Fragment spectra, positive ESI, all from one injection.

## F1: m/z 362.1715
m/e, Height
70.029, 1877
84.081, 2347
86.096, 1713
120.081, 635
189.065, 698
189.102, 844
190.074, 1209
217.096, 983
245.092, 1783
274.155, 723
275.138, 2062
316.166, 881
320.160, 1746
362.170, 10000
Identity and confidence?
Tentative composition C18H24N3O5+. (p = 0.59). RT 4.1 min.
Assigned peaks: 70.029 C3H4NO+ | 84.081 C5H10N+ | 86.096 C5H12N+ | 120.081 C8H10N+ | 189.065 C10H9N2O2+ (C8H15NO3 lost) | 189.102 C11H13N2O+ (C7H11NO4 lost) | 190.074 C10H10N2O2+• | 217.096 C12H13N2O2+ (C6H11NO3 lost) | 245.092 C13H13N2O3+ (C5H11NO2 lost) | 274.155 C15H20N3O2+ (C3H4O3 lost) | 275.138 C15H19N2O3+ (C3H5NO2 lost) | 316.166 C17H22N3O3+ (CH2O2 lost) | 320.160 C16H22N3O4+ (C2H2O lost) | 362.170 C18H24N3O5+ (precursor)

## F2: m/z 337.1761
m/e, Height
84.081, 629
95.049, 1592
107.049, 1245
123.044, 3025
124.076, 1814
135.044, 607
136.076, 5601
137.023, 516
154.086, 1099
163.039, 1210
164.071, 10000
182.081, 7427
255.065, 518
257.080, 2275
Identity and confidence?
Tentative composition C17H25N2O5+. Another ion of the same compound would help confirm this. (p = 0.64). RT 4.4 min.
Assigned peaks: 84.081 C5H10N+ | 95.049 C6H7O+ | 107.049 C7H7O+ | 123.044 C7H7O2+ | 124.076 C7H10NO+ | 135.044 C8H7O2+ | 136.076 C8H10NO+ | 137.023 C7H5O3+ | 154.086 C8H12NO2+ (C9H13NO3 lost) | 163.039 C9H7O3+ (C8H18N2O2 lost) | 164.071 C9H10NO2+ (C8H15NO3 lost) | 182.081 C9H12NO3+ (C8H13NO2 lost)

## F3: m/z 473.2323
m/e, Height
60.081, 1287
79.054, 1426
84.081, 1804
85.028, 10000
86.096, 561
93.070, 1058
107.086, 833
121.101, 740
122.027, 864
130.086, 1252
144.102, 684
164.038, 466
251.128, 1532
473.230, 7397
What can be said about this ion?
Tentative composition C22H37N2O7S+. A better scan would help confirm this. (p = 0.76). RT 4.5 min.
Assigned peaks: 60.081 C3H10N+ | 79.054 C6H7+ | 84.081 C5H10N+ | 85.028 C4H5O2+ | 86.096 C5H12N+ | 93.070 C7H9+ | 107.086 C8H11+ | 121.101 C9H13+ | 122.027 C3H8NO2S+ | 130.086 C6H12NO2+ | 144.102 C7H14NO2+ | 164.038 C5H10NO3S+ | 251.128 C14H19O4+ | 473.230 C22H37N2O7S+ (precursor)

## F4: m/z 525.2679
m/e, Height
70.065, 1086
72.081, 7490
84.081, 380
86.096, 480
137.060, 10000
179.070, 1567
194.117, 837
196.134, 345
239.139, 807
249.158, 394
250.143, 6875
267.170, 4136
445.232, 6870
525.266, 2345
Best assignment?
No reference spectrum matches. No formula scored well. Small ions: 72.081 C4H10N+, 70.065 C4H8N+. RT 4.2 min.

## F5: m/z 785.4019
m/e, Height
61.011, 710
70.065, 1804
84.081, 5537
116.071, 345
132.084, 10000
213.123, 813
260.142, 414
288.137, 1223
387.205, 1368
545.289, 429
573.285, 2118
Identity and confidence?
C38H57N8O8S+; most likely C38H56N8O8S as [M+H]+. No structure assigned. (p = 0.79). RT 4.4 min.
Candidates for C38H56N8O8S [M+H]+, with the chance of each: CSCCC(C(=O)NC(CCC(N)=O)C(=O)NC(C(=O)NC(Cc1c[nH]c2ccccc12)C(=O)N1CCCC1C(=O)N1CCCC1C(=O)O)C(C)C)N(C)C (in silico) 0.10 | none of these 0.90
Assigned peaks: 61.011 C2H5S+ | 70.065 C4H8N+ | 84.081 C5H10N+ | 132.084 C6H14NS+

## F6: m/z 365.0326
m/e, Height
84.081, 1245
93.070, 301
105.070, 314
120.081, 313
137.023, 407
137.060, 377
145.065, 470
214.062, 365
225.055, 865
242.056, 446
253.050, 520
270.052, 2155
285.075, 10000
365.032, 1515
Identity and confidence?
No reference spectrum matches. No formula scored well. Precursor loses SO3 to 285.075. Small ions: 84.081 C5H10N+. RT 4.4 min.

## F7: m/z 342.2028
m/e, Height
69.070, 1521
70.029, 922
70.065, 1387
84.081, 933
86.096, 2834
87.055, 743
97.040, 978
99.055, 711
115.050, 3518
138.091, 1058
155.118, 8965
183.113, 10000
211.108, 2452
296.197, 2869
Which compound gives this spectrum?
C16H28N3O5+; most likely C16H27N3O5 as [M+H]+. No structure assigned. Class: Carboxylic acids and derivatives. (p = 0.70). RT 4.4 min.
Assigned peaks: 69.070 C5H9+ | 70.029 C3H4NO+ | 70.065 C4H8N+ | 84.081 C5H10N+ | 86.096 C5H12N+ | 87.055 C3H7N2O+ | 97.040 C4H5N2O+ | 99.055 C4H7N2O+ | 115.050 C4H7N2O2+ | 138.091 C8H12NO+ | 155.118 C8H15N2O+ (C8H13NO4 lost) | 183.113 C9H15N2O2+ (C7H13NO3 lost) | 211.108 C10H15N2O3+ (C6H13NO2 lost) | 296.197 C15H26N3O3+ (CH2O2 lost)

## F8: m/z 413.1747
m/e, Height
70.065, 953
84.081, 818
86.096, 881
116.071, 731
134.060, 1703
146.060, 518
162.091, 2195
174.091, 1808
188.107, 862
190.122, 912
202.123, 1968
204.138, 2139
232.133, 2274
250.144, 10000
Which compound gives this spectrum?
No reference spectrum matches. Formula candidates: C19H29N2O6S+ (97% of fragment height). Small ions: 116.071 C5H10NO2+, 86.096 C5H12N+, 84.081 C5H10N+, 70.065 C4H8N+. RT 4.1 min.

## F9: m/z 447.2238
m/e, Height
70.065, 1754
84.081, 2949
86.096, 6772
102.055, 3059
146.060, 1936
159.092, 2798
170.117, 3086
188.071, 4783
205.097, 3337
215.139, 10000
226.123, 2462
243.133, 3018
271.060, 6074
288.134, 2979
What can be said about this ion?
[M+H]+ of C22H30N4O6; probably Neogen, CCC(C)C(N)C(=O)NC(CCC(=O)O)C(=O)NC(Cc1c[nH]c2ccccc12)C(=O)O or a near isomer. (p = 0.83). RT 4.4 min.
Candidates for C22H30N4O6 [M+H]+, with the chance of each: Neogen, CCC(C)C(N)C(=O)NC(CCC(=O)O)C(=O)NC(Cc1c[nH]c2ccccc12)C(=O)O 0.18 | CC(C)CC(N)C(=O)NC(CCC(=O)O)C(=O)NC(Cc1c[nH]c2ccccc12)C(=O)O 0.10 | none of these 0.72
Assigned peaks: 70.065 C4H8N+ | 84.081 C5H10N+ | 86.096 C5H12N+ | 102.055 C4H8NO2+ | 146.060 C9H8NO+ | 159.092 C10H11N2+ | 170.117 C9H16NO2+ | 188.071 C11H10NO2+ | 205.097 C11H13N2O2+ | 215.139 C10H19N2O3+ | 226.123 C15H16NO+ | 243.133 C11H19N2O4+ | 271.060 C15H11O5+ (C7H20N4O lost) | 288.134 C15H18N3O3+ (C7H13NO3 lost)

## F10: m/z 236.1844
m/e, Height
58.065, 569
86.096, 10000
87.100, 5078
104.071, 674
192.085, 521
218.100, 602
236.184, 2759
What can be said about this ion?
C14H23N2O+; most likely C14H22N2O as [M+H]+. No structure assigned. The selected precursor is its M+1 isotope peak. (p = 0.91). RT 4.2 min.

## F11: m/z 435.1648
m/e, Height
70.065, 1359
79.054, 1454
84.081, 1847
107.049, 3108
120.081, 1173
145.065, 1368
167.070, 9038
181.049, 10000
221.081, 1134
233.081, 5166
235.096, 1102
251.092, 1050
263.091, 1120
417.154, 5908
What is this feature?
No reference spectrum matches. No formula scored well. Precursor loses H2O to 417.154. Small ions: 120.081 C8H10N+, 107.049 C7H7O+, 84.081 C5H10N+, 79.054 C6H7+, 70.065 C4H8N+. Possible markers: 84.081 (lysine or pipecolate immonium). RT 4.5 min.

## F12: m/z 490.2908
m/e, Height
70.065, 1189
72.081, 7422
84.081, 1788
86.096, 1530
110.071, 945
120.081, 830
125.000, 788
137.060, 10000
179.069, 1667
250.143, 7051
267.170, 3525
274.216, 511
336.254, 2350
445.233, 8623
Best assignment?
Tentative composition C22H46NNaO7P+. This spectrum alone may not be enough to confirm it. (p = 0.71). RT 4.6 min.
Assigned peaks: 70.065 C4H8N+ | 72.081 C4H10N+ | 84.081 C5H10N+ | 86.096 C5H12N+ | 120.081 C8H10N+ | 137.060 C8H9O2+ | 179.069 C10H11O3+ | 250.143 C14H20NO3+ | 336.254 C20H34NO3+ (C2H12NaO4P lost) | 445.233 C20H39NaO7P+ (C2H7N lost)

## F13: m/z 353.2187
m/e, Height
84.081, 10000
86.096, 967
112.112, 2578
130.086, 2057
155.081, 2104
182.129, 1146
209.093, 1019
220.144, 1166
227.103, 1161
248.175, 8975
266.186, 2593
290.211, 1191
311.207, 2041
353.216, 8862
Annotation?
Tentative composition C17H29N4O4+. (p = 0.81). RT 4.2 min.
Assigned peaks: 84.081 C5H10N+ | 86.096 C5H12N+ | 112.112 C7H14N+ | 130.086 C6H12NO2+ | 155.081 C7H11N2O2+ (C10H18N2O2 lost) | 182.129 C9H16N3O+ (C8H13NO3 lost) | 220.144 C12H18N3O+ (C5H11NO3 lost) | 227.103 C10H15N2O4+ (C7H14N2 lost) | 248.175 C14H22N3O+ (C3H7NO3 lost) | 266.186 C14H24N3O2+ (C3H5NO2 lost) | 290.211 C16H26N4O+• | 311.207 C15H27N4O3+ (C2H2O lost) | 353.216 C17H29N4O4+ (precursor)

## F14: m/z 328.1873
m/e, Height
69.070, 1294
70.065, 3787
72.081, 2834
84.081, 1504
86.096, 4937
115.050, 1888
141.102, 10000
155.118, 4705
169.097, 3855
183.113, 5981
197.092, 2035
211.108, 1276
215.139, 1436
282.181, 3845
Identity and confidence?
Tentative composition C15H26N3O5+. A better scan would help confirm this. (p = 0.74). RT 4.1 min.
Assigned peaks: 69.070 C5H9+ | 70.065 C4H8N+ | 72.081 C4H10N+ | 84.081 C5H10N+ | 86.096 C5H12N+ | 115.050 C4H7N2O2+ | 141.102 C7H13N2O+ (C8H13NO4 lost) | 155.118 C8H15N2O+ (C7H11NO4 lost) | 169.097 C8H13N2O2+ (C7H13NO3 lost) | 183.113 C9H15N2O2+ (C6H11NO3 lost) | 197.092 C9H13N2O3+ (C6H13NO2 lost) | 211.108 C10H15N2O3+ (C5H11NO2 lost) | 215.139 C10H19N2O3+ (C5H7NO2 lost) | 282.181 C14H24N3O3+ (CH2O2 lost)

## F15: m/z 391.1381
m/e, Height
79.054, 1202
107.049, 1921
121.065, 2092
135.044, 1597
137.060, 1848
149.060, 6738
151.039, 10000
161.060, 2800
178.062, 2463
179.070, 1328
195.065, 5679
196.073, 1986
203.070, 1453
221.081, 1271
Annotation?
C20H23O8+; most likely C20H22O8 as [M+H]+. No structure assigned. (p = 0.81). RT 4.5 min.
Assigned peaks: 79.054 C6H7+ | 107.049 C7H7O+ | 121.065 C8H9O+ | 135.044 C8H7O2+ | 137.060 C8H9O2+ | 149.060 C9H9O2+ | 151.039 C8H7O3+ | 161.060 C10H9O2+ | 178.062 C10H10O3+• | 179.070 C10H11O3+ | 195.065 C10H11O4+ (C10H12O4 lost) | 196.073 C10H12O4+• | 203.070 C12H11O3+ (C8H12O5 lost) | 221.081 C12H13O4+ (C8H10O4 lost)

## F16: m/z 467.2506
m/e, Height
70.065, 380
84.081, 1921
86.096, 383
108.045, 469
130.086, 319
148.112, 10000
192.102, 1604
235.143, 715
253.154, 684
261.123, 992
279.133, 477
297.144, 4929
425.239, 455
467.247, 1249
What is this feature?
Tentative composition C22H35N4O7+. Class: Carboxylic acids and derivatives. (p = 0.74). RT 4.4 min.
Assigned peaks: 84.081 C5H10N+ | 108.045 C6H6NO+ | 148.112 C10H14N+ | 192.102 C11H14NO2+ | 235.143 C13H19N2O2+ | 253.154 C13H21N2O3+ | 261.123 C14H17N2O3+ | 279.133 C14H19N2O4+ (C8H16N2O3 lost) | 297.144 C14H21N2O5+ (C8H14N2O2 lost) | 425.239 C20H33N4O6+ (C2H2O lost) | 467.247 C22H35N4O7+ (precursor)

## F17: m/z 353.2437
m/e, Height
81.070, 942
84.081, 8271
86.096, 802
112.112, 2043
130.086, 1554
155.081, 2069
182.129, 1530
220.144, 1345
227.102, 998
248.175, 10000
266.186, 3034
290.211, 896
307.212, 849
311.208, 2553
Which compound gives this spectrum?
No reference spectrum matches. No formula scored well. Small ions: 155.081 C7H11N2O2+, 130.086 C6H12NO2+, 112.112 C7H14N+, 86.096 C5H12N+, 84.081 C5H10N+, 81.070 C6H9+. Possible markers: 84.081 (lysine or pipecolate immonium). RT 4.2 min.

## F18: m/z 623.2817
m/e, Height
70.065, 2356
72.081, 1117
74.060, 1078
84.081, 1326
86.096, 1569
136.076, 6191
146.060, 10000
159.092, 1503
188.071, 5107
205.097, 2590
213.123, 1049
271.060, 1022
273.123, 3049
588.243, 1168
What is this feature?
Tentative composition C31H39N6O8+. (p = 0.76). RT 4.3 min.
Assigned peaks: 70.065 C4H8N+ | 72.081 C4H10N+ | 74.060 C3H8NO+ | 84.081 C5H10N+ | 86.096 C5H12N+ | 136.076 C8H10NO+ | 146.060 C9H8NO+ | 159.092 C10H11N2+ | 188.071 C11H10NO2+ | 205.097 C11H13N2O2+ | 213.123 C10H17N2O3+ | 273.123 C15H17N2O3+ | 588.243 C31H34N5O7+ (H2O + NH3 lost)

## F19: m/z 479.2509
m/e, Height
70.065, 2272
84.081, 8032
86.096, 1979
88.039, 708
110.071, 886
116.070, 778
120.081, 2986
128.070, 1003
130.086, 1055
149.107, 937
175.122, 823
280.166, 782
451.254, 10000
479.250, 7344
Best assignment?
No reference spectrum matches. Formula candidates: C23H35N4O7+ (100% of fragment height). Precursor loses CO to 451.254. Small ions: 149.107 C9H13N2+, 130.086 C6H12NO2+, 128.070 C6H10NO2+, 120.081 C8H10N+, 116.070 C5H10NO2+, 110.071 C5H8N3+, 88.039 C3H6NO2+, 86.096 C5H12N+, 84.081 C5H10N+, 70.065 C4H8N+. Possible markers: 120.081 (phenylalanine immonium), 86.096 (leucine or isoleucine immonium), 84.081 (lysine or pipecolate immonium). RT 4.1 min.

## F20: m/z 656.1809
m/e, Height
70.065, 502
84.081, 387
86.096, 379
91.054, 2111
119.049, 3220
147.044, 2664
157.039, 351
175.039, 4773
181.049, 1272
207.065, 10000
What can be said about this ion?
C28H34NO17+; most likely C28H30O17 as [M+NH4]+. No structure assigned. Class: Organooxygen compounds. (p = 0.76). RT 4.5 min.
Assigned peaks: 91.054 C7H7+ | 119.049 C8H7O+ | 147.044 C9H7O2+ | 175.039 C10H7O3+ | 181.049 C9H9O4+ | 207.065 C11H11O4+

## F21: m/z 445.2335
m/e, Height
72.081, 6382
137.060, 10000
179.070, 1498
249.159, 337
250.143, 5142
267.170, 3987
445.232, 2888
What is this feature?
[M+H]+ of C24H32N2O6; best candidate, uncertain: JBIR-94, COc1cc(CCC(=O)NCCCCNC(=O)CCc2ccc(O)c(OC)c2)ccc1O. Class: Phenols. (p = 0.69). RT 4.5 min.
Candidates for C24H32N2O6 [M+H]+, with the chance of each: JBIR-94, COc1cc(CCC(=O)NCCCCNC(=O)CCc2ccc(O)c(OC)c2)ccc1O 0.69 | none of these 0.31
Assigned peaks: 72.081 C4H10N+ | 137.060 C8H9O2+ | 179.070 C10H11O3+ | 250.143 C14H20NO3+ (C10H13NO3 lost) | 267.170 C14H23N2O3+ (C10H10O3 lost) | 445.232 C24H33N2O6+ (precursor)

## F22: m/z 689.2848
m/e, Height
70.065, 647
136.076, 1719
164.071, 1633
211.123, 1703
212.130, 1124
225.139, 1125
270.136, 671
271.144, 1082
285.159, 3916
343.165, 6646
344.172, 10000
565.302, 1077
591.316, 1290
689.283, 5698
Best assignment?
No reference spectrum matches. No formula scored well. Small ions: 136.076 C8H10NO+, 70.065 C4H8N+. Possible markers: 136.076 (tyrosine immonium). RT 4.3 min.

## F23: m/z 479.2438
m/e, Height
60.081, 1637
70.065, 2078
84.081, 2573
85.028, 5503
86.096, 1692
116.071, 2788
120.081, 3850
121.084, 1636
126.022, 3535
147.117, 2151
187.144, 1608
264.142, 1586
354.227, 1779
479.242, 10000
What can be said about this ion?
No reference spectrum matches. No formula scored well. Small ions: 147.117 C11H15+, 120.081 C8H10N+, 116.071 C5H10NO2+, 86.096 C5H12N+, 85.028 C4H5O2+, 84.081 C5H10N+, 70.065 C4H8N+, 60.081 C3H10N+. Possible markers: 120.081 (phenylalanine immonium), 86.096 (leucine or isoleucine immonium), 85.028 (the acylcarnitine marker). RT 4.2 min.

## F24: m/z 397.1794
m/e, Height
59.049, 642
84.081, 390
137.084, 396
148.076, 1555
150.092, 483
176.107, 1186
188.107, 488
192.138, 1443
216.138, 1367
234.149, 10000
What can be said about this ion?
Tentative composition C19H29N2O5S+. (p = 0.56). RT 4.3 min.
Assigned peaks: 59.049 C3H7O+ | 148.076 C9H10NO+ | 150.092 C9H12NO+ | 176.107 C11H14NO+ | 188.107 C12H14NO+ | 192.138 C12H18NO+ | 216.138 C14H18NO+ (C5H11NO4S lost) | 234.149 C14H20NO2+ (C5H9NO3S lost)

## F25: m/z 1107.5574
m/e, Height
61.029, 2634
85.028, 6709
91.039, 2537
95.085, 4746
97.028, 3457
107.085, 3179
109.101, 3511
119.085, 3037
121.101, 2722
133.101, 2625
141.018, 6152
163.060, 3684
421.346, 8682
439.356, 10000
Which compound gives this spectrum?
Tentatively CC1(C)CC2C3=CCC4C5(C)CCC(OC6OC(C(=O)O)C(O)C(O)C6OC6OC(CO)C(O)C(O)C6OC6OC(CO)C(O)C(O)C6O)C(C)(CO)C5CCC4(C)C3(C)CCC2(C)C(OC2OCC(O)C(O)C2O)C1O or a related isomer (C53H86O24, [M+H]+). Class: Prenol lipids. (p = 0.53). RT 4.5 min.
Candidates for C53H86O24 [M+H]+, with the chance of each: Soyasaponin A2, CC1(C)CC2C3=CCC4C5(C)CCC(OC6OC(C(=O)O)C(O)C(O)C6OC6OC(CO)C(O)C(O)C6O)C(C)(CO)C5CCC4(C)C3(C)CCC2(C)C(OC2OCC(O)C(OC3OC(CO)C(O)C(O)C3O)C2O)C1O 0.30 | CC1(C)CC2C3=CCC4C5(C)CCC(OC6OC(C(=O)O)C(O)C(O)C6OC6OC(CO)C(O)C(O)C6O)C(C)(CO)C5CCC4(C)C3(C)CCC2(C)C(OC2OCC(O)C(O)C2OC2OC(CO)C(O)C(O)C2O)C1O 0.12 | CC1(C)CC2C3=CCC4C5(C)CCC(OC6OC(C(=O)O)C(O)C(O)C6OC6OC(CO)C(O)C(O)C6OC6OC(CO)C(O)C(O)C6O)C(C)(CO)C5CCC4(C)C3(C)CCC2(C)C(OC2OCC(O)C(O)C2O)C1O 0.06 | CC1(C)CC(O)C2(CO)C(O)CC3(C)C(=CCC4C5(C)CCC(OC6OC(C(=O)O)C(O)C(OC7OCC(O)C(O)C7OC7OC(CO)C(O)C(O)C7O)C6OC6OC(CO)C(O)C(O)C6O)C(C)(C)C5CCC43C)C2C1 0.06 | none of these 0.46
Assigned peaks: 61.029 C2H5O2+ | 85.028 C4H5O2+ | 91.039 C3H7O3+ | 95.085 C7H11+ | 97.028 C5H5O2+ | 107.085 C8H11+ | 109.101 C8H13+ | 119.085 C9H11+ | 121.101 C9H13+ | 133.101 C10H13+ | 141.018 C6H5O4+ | 163.060 C6H11O5+ | 421.346 C30H45O+ | 439.356 C30H47O2+

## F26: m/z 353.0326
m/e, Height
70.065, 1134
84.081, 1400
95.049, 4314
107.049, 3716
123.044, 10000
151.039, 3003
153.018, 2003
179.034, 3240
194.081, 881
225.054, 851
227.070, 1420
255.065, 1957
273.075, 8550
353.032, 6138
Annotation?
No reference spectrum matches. No formula scored well. Precursor loses SO3 to 273.075. Small ions: 123.044 C7H7O2+, 107.049 C7H7O+, 95.049 C6H7O+, 84.081 C5H10N+, 70.065 C4H8N+. RT 4.4 min.

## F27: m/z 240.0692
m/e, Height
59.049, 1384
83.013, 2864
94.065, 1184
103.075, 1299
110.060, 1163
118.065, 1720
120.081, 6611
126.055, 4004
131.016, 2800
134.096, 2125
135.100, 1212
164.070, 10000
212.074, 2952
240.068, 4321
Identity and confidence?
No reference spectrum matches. Formula candidates: C11H14NO3S+ (90% of fragment height). Top candidate: [M+H]+ of C11H13NO3S. If C11H14NO3S+: peaks explained: 212.074 C10H14NO2S+, 164.070 C9H10NO2+, 134.096 C9H12N+, 131.016 C5H7O2S+, 126.055 C6H8NO2+, 120.081 C8H10N+, 118.065 C8H8N+, 110.060 C6H8NO+, 103.075 C5H11O2+, 94.065 C6H8N+, 83.013 C4H3O2+, 59.049 C3H7O+. Precursor loses CO to 212.074. RT 4.2 min.

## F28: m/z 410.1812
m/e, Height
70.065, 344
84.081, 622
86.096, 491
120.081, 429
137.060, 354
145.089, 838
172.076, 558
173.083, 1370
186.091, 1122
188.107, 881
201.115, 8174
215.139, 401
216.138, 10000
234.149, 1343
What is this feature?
Tentative composition C20H28NO8+. A better scan would help confirm this. (p = 0.76). RT 4.3 min.
Assigned peaks: 172.076 C11H10NO+ | 173.083 C11H11NO+• | 186.091 C12H12NO+ | 188.107 C12H14NO+ | 201.115 C13H15NO+• | 216.138 C14H18NO+ (C6H10O7 lost) | 234.149 C14H20NO2+ (C6H8O6 lost)

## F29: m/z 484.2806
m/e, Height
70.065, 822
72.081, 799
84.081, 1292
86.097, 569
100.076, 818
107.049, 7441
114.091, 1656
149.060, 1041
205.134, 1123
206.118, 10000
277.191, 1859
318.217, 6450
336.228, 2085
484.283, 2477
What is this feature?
[M+H]+ of C27H37N3O5; best candidate, uncertain: CC(=O)NCCCCN(CCCNC(=O)CCc1ccc(O)cc1)C(=O)CCc1ccc(O)cc1. (p = 0.64). RT 4.4 min.
Candidates for C27H37N3O5 [M+H]+, with the chance of each: CC(=O)NCCCCN(CCCNC(=O)CCc1ccc(O)cc1)C(=O)CCc1ccc(O)cc1 0.64 | none of these 0.36
Assigned peaks: 70.065 C4H8N+ | 72.081 C4H10N+ | 84.081 C5H10N+ | 86.097 C5H12N+ | 100.076 C5H10NO+ | 107.049 C7H7O+ | 114.091 C6H12NO+ | 149.060 C9H9O2+ | 205.134 C12H17N2O+ | 206.118 C12H16NO2+ | 277.191 C16H25N2O2+ | 318.217 C18H28N3O2+ (C9H10O3 lost) | 336.228 C18H30N3O3+ (C9H8O2 lost) | 484.283 C27H38N3O5+ (precursor)

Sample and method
Source: Mus musculus
Mass spectrometer: Q Exactive
Study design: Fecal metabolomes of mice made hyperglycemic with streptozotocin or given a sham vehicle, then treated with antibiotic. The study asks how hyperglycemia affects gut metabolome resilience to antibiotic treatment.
Method: Q Exactive
Material: feces
Strain: C57BL/6J
Dataset: Hyperglycemic Gut Antibiotic Resilience
Tags: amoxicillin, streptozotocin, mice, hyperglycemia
